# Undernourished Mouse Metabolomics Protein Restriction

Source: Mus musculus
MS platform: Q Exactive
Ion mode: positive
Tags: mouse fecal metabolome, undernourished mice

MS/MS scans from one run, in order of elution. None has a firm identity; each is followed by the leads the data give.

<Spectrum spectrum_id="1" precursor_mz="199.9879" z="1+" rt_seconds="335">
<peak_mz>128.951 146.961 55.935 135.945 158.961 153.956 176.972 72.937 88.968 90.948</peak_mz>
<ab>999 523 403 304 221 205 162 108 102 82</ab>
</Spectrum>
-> Likely inorganic or metal-containing ion.

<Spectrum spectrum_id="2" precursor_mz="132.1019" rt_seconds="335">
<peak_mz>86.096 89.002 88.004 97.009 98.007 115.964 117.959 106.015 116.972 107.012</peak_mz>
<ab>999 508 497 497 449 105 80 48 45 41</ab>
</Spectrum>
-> Tentatively Leucine, CC(C)CC(N)C(=O)O or a related isomer (C6H13NO2, [M+H]+). Some main peaks are unassigned, so the spectrum may be mixed.

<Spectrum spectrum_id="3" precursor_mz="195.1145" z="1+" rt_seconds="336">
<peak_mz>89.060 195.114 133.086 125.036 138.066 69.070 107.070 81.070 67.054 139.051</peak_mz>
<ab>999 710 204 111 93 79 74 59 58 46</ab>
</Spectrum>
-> Composition C8H20O3P+; not identified further.

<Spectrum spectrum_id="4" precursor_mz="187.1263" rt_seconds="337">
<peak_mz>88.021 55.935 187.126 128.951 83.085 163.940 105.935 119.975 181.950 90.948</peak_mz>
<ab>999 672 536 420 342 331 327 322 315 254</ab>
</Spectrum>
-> Composition C9H19N2S+; not identified further. A better scan would help confirm this. Some main peaks are unassigned, so the spectrum may be mixed.

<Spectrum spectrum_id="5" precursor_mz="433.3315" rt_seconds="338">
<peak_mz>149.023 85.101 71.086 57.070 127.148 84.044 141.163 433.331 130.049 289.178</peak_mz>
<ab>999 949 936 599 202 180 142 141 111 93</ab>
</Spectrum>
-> Likely formula C27H44O4 ([M+H]+, ion C27H45O4+). Likely class: Benzene and substituted derivatives.
Peak formulas, by exact mass: 57.070 C4H9+; 71.086 C5H11+; 85.101 C6H13+; 127.148 C9H19+; 141.163 C10H21+; 149.023 C8H5O3+; 433.331 C27H45O4+ precursor
Ranked candidates for C27H44O4 [M+H]+: 14% CC(C)CCCCCCCOC(=O)c1ccccc1C(=O)OCCCCCCC(C)C; 9% 2-O-decyl 1-O-nonyl benzene-1,2-dicarboxylate, CCCCCCCCCCOC(=O)c1ccccc1C(=O)OCCCCCCCCC; 77% other

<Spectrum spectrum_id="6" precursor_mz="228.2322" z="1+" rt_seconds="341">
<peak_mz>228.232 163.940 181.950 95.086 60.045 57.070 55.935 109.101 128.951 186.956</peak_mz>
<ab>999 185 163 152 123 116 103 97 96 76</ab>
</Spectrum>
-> Likely formula C14H29NO ([M+H]+, ion C14H30NO+).

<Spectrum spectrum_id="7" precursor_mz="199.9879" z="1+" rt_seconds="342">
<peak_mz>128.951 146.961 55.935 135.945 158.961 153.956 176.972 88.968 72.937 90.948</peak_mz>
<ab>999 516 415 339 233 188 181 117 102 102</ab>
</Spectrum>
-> Likely inorganic or metal-containing ion.

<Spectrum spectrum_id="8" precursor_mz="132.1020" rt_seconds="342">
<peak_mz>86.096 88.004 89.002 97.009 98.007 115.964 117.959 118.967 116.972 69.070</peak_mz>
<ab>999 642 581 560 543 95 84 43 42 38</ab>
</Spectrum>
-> Likely formula C6H13NO2 ([M+H]+, ion C6H14NO2+). Some main peaks are unassigned, so the spectrum may be mixed.

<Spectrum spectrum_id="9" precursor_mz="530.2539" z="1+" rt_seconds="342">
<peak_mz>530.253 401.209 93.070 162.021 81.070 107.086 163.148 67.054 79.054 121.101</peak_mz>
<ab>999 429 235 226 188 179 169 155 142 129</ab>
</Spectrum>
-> By mass alone: 163.148 C12H19+, 121.101 C9H13+, 107.086 C8H11+, 93.070 C7H9+, 81.070 C6H9+, 79.054 C6H7+, 67.054 C5H7+. Candidate ion formulas, none certain: C24H40N3O8S+ 0.10. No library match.

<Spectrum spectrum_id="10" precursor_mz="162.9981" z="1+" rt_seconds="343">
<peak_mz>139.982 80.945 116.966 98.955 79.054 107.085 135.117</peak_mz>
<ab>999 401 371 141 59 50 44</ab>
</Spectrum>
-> Likely inorganic or metal-containing ion.

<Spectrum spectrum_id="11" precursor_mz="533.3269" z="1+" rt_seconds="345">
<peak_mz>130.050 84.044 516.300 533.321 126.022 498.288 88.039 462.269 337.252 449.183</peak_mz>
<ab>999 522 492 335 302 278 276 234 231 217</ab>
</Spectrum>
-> Tentatively Taurocholic acid, CC(CCC(=O)NCCS(=O)(=O)O)C1CCC2C3C(O)CC4CC(O)CCC4(C)C3CC(O)C12C or a related isomer (C26H45NO7S, [M+NH4]+). Likely class: Steroids and steroid derivatives.
Peak formulas, by exact mass: 84.044 C4H6NO+; 88.039 C3H6NO2+; 126.022 C2H8NO3S+; 130.050 C5H8NO3+; 498.288 C26H44NO6S+ (loss of H2O + NH3); 516.300 C26H46NO7S+ (loss of NH3); 533.321 C26H49N2O7S+ precursor

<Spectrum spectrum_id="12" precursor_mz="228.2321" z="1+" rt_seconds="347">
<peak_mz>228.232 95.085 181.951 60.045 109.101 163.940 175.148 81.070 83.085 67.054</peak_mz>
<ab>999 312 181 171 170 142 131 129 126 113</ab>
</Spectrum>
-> Likely formula C14H29NO ([M+H]+, ion C14H30NO+).
Peak formulas, by exact mass: 60.045 C2H6NO+; 67.054 C5H7+; 81.070 C6H9+; 83.085 C6H11+; 95.085 C7H11+; 109.101 C8H13+; 228.232 C14H30NO+ precursor

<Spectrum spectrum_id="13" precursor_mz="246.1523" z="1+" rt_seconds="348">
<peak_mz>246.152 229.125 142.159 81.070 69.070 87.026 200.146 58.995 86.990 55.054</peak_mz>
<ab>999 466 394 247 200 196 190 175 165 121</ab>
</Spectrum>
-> Tentatively 2-octyl-1,3-thiazolidine-4-carboxylic acid, CCCCCCCCC1NC(C(=O)O)CS1 (C12H23NO2S, [M+H]+). Likely class: Carboxylic acids and derivatives.
Peak formulas, by exact mass: 55.054 C4H7+; 58.995 C2H3S+; 69.070 C5H9+; 81.070 C6H9+; 86.990 C3H3OS+; 87.026 C4H7S+; 142.159 C9H20N+; 200.146 C11H22NS+ (loss of CH2O2); 229.125 C12H21O2S+ (loss of NH3); 246.152 C12H24NO2S+ precursor
Ranked candidates for C12H23NO2S [M+H]+: 70% 2-octyl-1,3-thiazolidine-4-carboxylic acid, CCCCCCCCC1NC(C(=O)O)CS1; 30% other

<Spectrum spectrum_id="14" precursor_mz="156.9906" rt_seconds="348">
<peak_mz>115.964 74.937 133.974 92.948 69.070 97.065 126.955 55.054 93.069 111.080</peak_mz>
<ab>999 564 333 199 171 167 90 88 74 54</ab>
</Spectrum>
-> Likely inorganic or metal-containing ion.

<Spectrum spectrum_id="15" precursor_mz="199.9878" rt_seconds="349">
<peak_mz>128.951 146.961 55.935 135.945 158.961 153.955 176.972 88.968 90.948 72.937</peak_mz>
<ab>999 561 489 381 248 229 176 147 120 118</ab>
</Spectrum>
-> Likely inorganic or metal-containing ion.

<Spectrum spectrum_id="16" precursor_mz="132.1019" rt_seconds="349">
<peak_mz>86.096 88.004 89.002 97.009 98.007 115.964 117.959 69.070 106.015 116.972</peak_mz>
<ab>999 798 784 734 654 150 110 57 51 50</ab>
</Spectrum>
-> Tentatively Leucine, CC(C)CC(N)C(=O)O or a related isomer (C6H13NO2, [M+H]+). Some main peaks are unassigned, so the spectrum may be mixed.

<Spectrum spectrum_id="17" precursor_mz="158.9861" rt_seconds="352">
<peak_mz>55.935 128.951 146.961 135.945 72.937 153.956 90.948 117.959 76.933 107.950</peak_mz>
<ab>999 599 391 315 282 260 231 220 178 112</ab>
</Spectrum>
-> Likely inorganic or metal-containing ion.

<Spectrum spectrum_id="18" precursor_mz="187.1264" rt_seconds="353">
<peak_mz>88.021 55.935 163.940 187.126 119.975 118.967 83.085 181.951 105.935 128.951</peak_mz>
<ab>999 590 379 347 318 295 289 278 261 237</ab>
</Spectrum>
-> Composition C9H19N2S+; not identified further. A better scan would help confirm this. Some main peaks are unassigned, so the spectrum may be mixed.

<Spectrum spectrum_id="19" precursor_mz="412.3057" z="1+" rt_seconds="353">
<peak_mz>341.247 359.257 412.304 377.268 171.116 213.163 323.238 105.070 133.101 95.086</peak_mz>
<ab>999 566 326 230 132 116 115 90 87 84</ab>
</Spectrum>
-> Tentatively Norcholic acid, CC(CC(=O)O)C1CCC2C3C(O)CC4CC(O)CCC4(C)C3CC(O)C12C (C23H38O5, [M+NH4]+).
Peak formulas, by exact mass: 95.086 C7H11+; 105.070 C8H9+; 133.101 C10H13+; 171.116 C13H15+; 213.163 C16H21+; 323.238 C23H31O+ (loss of H11NO4); 341.247 C23H33O2+ (loss of H9NO3); 359.257 C23H35O3+ (loss of 2 H2O + NH3); 377.268 C23H37O4+ (loss of H2O + NH3); 412.304 C23H42NO5+ precursor
Ranked candidates for C23H38O5 [M+NH4]+: 52% Norcholic acid, CC(CC(=O)O)C1CCC2C3C(O)CC4CC(O)CCC4(C)C3CC(O)C12C; 8% CC(CCC(=O)O)C1CCC2C1C(O)CC1C2C(O)CC2CC(O)CCC21C; 5% CC(CCC(=O)O)C1CCC2C3C(O)CC4CC(O)CCC4C3CC(O)C12C; 4% Noravicholic acid, CC(CC(=O)O)C1C(O)CC2C3C(O)CC4CC(O)CCC4(C)C3CCC21C; 4% CC(CCC(=O)O)C1C(O)CC2C1CCC1C2C(O)CC2CC(O)CCC21C; 27% other

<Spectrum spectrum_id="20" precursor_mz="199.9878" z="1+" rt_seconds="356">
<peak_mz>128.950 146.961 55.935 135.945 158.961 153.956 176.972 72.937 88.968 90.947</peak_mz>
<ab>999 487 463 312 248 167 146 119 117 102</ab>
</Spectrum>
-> Likely inorganic or metal-containing ion.

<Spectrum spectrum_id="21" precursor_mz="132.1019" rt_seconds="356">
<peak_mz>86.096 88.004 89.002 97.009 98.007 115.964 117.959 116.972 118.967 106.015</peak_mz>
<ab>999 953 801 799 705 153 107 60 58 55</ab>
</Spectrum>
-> Tentatively Leucine, CC(C)CC(N)C(=O)O or a related isomer (C6H13NO2, [M+H]+). Some main peaks are unassigned, so the spectrum may be mixed.

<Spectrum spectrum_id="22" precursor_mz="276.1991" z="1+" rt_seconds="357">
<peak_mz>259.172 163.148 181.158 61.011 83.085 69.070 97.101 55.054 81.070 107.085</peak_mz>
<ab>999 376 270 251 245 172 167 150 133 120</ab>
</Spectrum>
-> Tentative composition C14H30NO2S+. A better scan would help confirm this.
Peak formulas, by exact mass: 55.054 C4H7+; 61.011 C2H5S+; 69.070 C5H9+; 81.070 C6H9+; 83.085 C6H11+; 97.101 C7H13+; 107.085 C8H11+; 163.148 C12H19+; 181.158 C12H21O+ (loss of C2H9NOS); 259.172 C14H27O2S+ (loss of NH3)
Ranked candidates for C14H26O2S [M+NH4]+: 10% CCCCCCCCCC1CC(=O)OCCS1 (in silico); 90% other

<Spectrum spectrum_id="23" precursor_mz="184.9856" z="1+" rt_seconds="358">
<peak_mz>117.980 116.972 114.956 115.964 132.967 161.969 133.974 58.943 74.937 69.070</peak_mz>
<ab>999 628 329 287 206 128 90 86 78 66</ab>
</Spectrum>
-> Likely inorganic or metal-containing ion.

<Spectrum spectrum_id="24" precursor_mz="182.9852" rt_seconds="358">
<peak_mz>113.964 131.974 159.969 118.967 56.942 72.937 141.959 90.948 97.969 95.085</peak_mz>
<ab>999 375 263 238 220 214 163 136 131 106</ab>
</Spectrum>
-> Likely inorganic or metal-containing ion.

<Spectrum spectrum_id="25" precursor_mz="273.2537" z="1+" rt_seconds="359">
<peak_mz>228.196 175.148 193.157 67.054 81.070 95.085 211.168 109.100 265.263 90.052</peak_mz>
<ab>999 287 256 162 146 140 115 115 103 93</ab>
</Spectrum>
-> Tentative composition C15H33N2O2+. A better scan would help confirm this.
Peak formulas, by exact mass: 67.054 C5H7+; 81.070 C6H9+; 95.085 C7H11+; 109.100 C8H13+; 228.196 C13H26NO2+ (loss of C2H7N)

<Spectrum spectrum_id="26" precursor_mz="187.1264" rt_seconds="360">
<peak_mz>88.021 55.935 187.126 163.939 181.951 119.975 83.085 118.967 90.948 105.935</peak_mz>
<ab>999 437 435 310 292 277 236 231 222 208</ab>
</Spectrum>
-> Composition C9H19N2S+; not identified further. A better scan would help confirm this. Some main peaks are unassigned, so the spectrum may be mixed.

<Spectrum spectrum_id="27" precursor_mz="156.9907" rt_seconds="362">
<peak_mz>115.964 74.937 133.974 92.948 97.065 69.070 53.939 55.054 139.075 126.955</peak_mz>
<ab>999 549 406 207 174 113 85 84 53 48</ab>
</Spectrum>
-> Likely inorganic or metal-containing ion.

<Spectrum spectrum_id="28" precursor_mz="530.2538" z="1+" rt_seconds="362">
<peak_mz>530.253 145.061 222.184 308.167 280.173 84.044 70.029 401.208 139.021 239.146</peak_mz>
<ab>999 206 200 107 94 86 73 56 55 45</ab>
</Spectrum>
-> By mass alone: 145.061 C5H9N2O3+, 84.044 C4H6NO+, 70.029 C3H4NO+. Commonly read as 84.044 (glutamate or glutamine fragment), though other structures fit. Candidate ion formulas, none certain: C24H40N3O8S+ 0.29. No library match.

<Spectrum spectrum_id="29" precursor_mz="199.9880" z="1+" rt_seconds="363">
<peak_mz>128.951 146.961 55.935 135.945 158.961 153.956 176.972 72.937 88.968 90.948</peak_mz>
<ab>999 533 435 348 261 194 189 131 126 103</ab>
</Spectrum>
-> Likely inorganic or metal-containing ion.

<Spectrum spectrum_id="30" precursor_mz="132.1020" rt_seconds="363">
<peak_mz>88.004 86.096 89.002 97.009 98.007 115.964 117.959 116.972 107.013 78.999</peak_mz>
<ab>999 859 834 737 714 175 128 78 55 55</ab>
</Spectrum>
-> Composition C6H14NO2+; not identified further. Some main peaks are unassigned, so the spectrum may be mixed.

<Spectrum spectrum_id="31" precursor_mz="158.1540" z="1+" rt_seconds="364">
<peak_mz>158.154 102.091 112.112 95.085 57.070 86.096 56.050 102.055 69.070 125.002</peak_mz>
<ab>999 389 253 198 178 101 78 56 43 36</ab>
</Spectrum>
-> Likely formula C9H19NO ([M+H]+, ion C9H20NO+).
Peak formulas, by exact mass: 56.050 C3H6N+; 57.070 C4H9+; 69.070 C5H9+ (loss of C4H11NO); 86.096 C5H12N+ (loss of C4H8O); 95.085 C7H11+ (loss of C2H9NO); 102.091 C5H12NO+ (loss of C4H8); 112.112 C7H14N+ (loss of C2H6O); 158.154 C9H20NO+ precursor
Ranked candidates for C9H19NO [M+H]+: 11% N,N-dibutylformamide, CCCCN(C=O)CCCC; 89% other

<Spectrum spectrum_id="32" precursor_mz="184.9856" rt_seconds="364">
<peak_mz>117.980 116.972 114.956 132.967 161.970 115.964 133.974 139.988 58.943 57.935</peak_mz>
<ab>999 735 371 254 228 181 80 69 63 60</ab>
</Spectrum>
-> Likely inorganic or metal-containing ion.

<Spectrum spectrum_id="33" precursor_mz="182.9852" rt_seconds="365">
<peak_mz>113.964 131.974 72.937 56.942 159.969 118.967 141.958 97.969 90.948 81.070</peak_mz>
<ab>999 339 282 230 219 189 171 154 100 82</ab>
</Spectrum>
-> Likely inorganic or metal-containing ion.

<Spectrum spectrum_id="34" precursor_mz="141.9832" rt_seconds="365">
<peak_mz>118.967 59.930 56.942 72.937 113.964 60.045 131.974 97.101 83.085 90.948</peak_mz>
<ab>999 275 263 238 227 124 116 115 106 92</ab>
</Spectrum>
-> Likely inorganic or metal-containing ion.
